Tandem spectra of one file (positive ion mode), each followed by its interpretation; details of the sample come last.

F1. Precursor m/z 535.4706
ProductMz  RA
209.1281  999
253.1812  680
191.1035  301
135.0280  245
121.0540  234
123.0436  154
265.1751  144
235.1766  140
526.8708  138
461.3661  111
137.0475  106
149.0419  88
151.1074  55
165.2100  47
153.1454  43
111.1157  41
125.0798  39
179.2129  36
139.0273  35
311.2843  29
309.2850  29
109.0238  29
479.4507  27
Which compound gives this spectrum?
The ion is C34H63O4+. A better scan would help confirm this. Some main peaks are unassigned, so the spectrum may be mixed. RT 17.9 min.

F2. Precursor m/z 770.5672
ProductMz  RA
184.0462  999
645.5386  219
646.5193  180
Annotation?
Ion formula probably C43H81NO8P+. A better scan would help confirm this. RT 18.1 min.

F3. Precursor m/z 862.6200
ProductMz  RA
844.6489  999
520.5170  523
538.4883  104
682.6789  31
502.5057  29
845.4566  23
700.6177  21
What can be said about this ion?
The ion is C46H88NO13+. A better scan would help confirm this. Some main peaks are unassigned, so the spectrum may be mixed. RT 18.2 min.

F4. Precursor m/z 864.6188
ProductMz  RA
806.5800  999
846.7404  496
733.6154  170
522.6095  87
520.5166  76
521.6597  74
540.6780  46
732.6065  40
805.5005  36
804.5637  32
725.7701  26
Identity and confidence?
Ion formula probably C46H88NO13+. The selected precursor is its M+2 isotope peak. RT 18.2 min.

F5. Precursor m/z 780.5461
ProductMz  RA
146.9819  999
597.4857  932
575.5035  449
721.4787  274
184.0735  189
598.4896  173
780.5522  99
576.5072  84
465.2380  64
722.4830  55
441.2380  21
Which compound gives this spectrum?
Tentatively the lipid PC 34:2 (C42H80NO8P, [M+Na]+). RT 18.9 min.
Assigned peaks: 146.9819 C2H5NaO4P+; 465.2380 C23H39NaO6P+; 721.4787 C39H71NaO8P+ (C3H9N lost); 780.5522 precursor

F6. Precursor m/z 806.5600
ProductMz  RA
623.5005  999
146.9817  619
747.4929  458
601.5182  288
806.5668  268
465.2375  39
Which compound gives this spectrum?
Ion formula probably C44H82NNaO8P+. Likely class: Glycerophospholipids. A better scan would help confirm this. RT 19.0 min.
Assigned peaks: 146.9817 C2H5NaO4P+; 747.4929 C41H73NaO8P+ (C3H9N lost); 806.5668 precursor

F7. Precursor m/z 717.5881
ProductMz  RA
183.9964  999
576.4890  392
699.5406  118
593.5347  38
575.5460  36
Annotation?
Ion formula probably C40H82N2O6P+. A better scan would help confirm this. RT 19.2 min.

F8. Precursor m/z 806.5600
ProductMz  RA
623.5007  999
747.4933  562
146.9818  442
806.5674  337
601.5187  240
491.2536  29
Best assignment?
Probably PC 36:3, C44H82NO8P, as [M+Na]+. RT 19.4 min.
Assigned peaks: 146.9818 C2H5NaO4P+; 747.4933 C41H73NaO8P+ (C3H9N lost); 806.5674 precursor

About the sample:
Species: Homo sapiens
MS platform: LTQ Velos ETD
Method: LC-MS/MS lipidomics positive mode
Material: blood plasma
Clinical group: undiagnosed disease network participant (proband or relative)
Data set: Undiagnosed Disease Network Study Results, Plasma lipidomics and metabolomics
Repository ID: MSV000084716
